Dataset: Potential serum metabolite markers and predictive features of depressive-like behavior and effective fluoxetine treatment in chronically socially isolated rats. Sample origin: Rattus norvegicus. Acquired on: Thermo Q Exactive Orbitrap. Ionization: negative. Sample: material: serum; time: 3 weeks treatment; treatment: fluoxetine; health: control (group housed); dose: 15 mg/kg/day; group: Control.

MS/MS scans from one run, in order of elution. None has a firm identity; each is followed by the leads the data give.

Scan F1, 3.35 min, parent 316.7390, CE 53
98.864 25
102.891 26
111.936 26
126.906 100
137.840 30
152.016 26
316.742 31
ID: Reads as inorganic or metal-containing ion. (p = 0.65)

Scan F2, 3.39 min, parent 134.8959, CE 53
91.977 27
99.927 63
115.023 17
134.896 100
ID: Reads as inorganic or metal-containing ion. (p = 0.80)

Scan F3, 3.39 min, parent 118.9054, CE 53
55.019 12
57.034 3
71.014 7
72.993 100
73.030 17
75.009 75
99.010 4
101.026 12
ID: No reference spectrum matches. No formula scored well. The spectrum may be mixed.
